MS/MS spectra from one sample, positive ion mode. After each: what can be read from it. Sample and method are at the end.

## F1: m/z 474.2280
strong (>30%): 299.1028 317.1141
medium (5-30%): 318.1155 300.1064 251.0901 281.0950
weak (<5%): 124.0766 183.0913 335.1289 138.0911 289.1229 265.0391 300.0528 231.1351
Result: Tentative composition C24H32N3O7+. Observed at 3.8 min.
Peak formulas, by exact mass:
124.0766 C7H10NO+

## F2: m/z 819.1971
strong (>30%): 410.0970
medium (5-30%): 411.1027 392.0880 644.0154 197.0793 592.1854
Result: Tentative composition C40H31N6O14+. This ion alone may not settle the call. Observed at 3.8 min.

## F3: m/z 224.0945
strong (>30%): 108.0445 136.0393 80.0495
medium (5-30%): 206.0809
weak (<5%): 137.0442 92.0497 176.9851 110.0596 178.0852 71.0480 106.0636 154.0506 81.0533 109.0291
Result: Likely formula C11H13NO4 ([M+H]+, ion C11H14NO4+). This scan alone may not settle the call. Observed at 3.8 min.
Possible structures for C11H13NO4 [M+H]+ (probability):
5-(butanoylamino)-2-hydroxybenzoic acid, CCCC(=O)Nc1ccc(O)c(C(=O)O)c1 39%
2-hydroxy-5-(2-methylpropanoylamino)benzoic acid, CC(C)C(=O)Nc1ccc(O)c(C(=O)O)c1 5%
other 56%
Peak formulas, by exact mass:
206.0809 C11H12NO3+ (H2O lost)
136.0393 C7H6NO2+ (C4H8O2 lost)
108.0445 C6H6NO+
80.0495 C5H6N+

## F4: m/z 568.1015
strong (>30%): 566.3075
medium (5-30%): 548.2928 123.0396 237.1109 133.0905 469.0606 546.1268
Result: Tentative composition C27H19N3NaO10+. This ion alone may not settle the call. Some main peaks are unassigned, so the spectrum may be mixed. Observed at 5.4 min.

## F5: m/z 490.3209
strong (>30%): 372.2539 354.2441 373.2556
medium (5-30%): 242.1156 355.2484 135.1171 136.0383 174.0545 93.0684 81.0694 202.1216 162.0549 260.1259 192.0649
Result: Likely formula C28H43NO6 ([M+H]+, ion C28H44NO6+). Observed at 6.3 min.
Peak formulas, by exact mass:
372.2539 C23H34NO3+
354.2441 C23H32NO2+
260.1259 C15H18NO3+
242.1156 C15H16NO2+
202.1216 C13H16NO+
192.0649 C10H10NO3+
174.0545 C10H8NO2+
162.0549 C9H8NO2+
136.0383 C7H6NO2+
135.1171 C10H15+
93.0684 C7H9+
81.0694 C6H9+

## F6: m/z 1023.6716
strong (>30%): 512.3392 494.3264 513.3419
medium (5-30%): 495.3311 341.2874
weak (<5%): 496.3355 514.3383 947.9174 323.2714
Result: Tentative composition C62H91N2O10+. Observed at 7.4 min.
Peak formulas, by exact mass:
341.2874 C24H37O+

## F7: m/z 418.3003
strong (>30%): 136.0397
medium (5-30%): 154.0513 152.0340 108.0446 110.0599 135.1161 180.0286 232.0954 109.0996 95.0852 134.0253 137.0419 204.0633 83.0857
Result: Tentative composition C25H40NO4+. This ion alone may not settle the call. Observed at 7.5 min.
Peak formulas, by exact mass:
232.0954 C13H14NO3+
204.0633 C11H10NO3+
180.0286 C8H6NO4+
154.0513 C7H8NO3+
152.0340 C7H6NO3+
136.0397 C7H6NO2+
135.1161 C10H15+
134.0253 C7H4NO2+
110.0599 C6H8NO+
109.0996 C8H13+
108.0446 C6H6NO+
95.0852 C7H11+
83.0857 C6H11+

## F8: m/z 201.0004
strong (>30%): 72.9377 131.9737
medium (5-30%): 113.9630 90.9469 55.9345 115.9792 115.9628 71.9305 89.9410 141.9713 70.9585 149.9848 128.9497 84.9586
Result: Reads as inorganic or metal-containing ion. Observed at 13.5 min.

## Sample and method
Sample origin: Homo sapiens
Acquired on: maXis
Study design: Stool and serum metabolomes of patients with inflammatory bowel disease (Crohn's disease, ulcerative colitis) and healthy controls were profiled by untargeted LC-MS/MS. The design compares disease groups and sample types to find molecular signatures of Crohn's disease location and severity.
Clinical group: ulcerative colitis
Material: feces
Study: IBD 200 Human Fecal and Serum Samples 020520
